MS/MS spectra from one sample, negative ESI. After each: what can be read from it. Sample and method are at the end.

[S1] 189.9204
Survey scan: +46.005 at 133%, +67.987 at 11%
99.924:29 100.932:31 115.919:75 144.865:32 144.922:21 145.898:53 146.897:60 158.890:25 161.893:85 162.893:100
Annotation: Reads as inorganic or metal-containing ion. Confidence 0.80. Eluted at 1551 s. Energy setting: 21.5.

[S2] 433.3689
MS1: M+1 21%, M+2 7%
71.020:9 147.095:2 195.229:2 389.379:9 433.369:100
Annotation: Ion formula probably C28H49O3-. Eluted at 1551 s. Energy setting: 21.5.

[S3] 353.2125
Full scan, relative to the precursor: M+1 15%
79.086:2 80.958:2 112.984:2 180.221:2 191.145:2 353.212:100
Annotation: Ion formula probably C23H29O3-. A better scan would help confirm this. Eluted at 1552 s. Energy setting: 21.5.

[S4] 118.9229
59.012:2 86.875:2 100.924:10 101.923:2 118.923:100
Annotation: Reads as inorganic or metal-containing ion. Confidence 0.65. The spectrum may be mixed. Eluted at 1551 s. Energy setting: 21.5.

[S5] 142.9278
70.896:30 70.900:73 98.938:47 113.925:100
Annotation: Reads as inorganic or metal-containing ion. A better scan would help confirm this. Confidence 0.78. The spectrum may be mixed. Eluted at 1552 s. Energy setting: 21.5.

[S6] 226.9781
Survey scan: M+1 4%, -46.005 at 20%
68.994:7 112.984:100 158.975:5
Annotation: Reads as inorganic or metal-containing ion. A better scan would help confirm this. Confidence 0.78. Eluted at 1551 s. Energy setting: 21.5.

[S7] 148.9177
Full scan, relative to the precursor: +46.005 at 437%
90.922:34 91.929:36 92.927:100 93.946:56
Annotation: Reads as inorganic or metal-containing ion. Confidence 0.80. Eluted at 1552 s. Energy setting: 21.5.

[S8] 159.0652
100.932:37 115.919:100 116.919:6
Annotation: Reads as inorganic or metal-containing ion. Confidence 0.80. The spectrum may be mixed. Eluted at 1551 s. Energy setting: 21.5.

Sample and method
Source: Solanum lycopersicum
MS platform: Thermo Q Exactive Plus Orbitrap
Study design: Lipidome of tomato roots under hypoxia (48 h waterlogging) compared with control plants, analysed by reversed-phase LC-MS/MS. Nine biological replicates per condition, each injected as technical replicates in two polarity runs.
Run details: treatment: hypoxia (48 h waterlogging); material: roots; method: C30 reversed phase, negative mode; strain: Moneymaker; extract: isopropanol/chloroform/methanol lipid extraction
Data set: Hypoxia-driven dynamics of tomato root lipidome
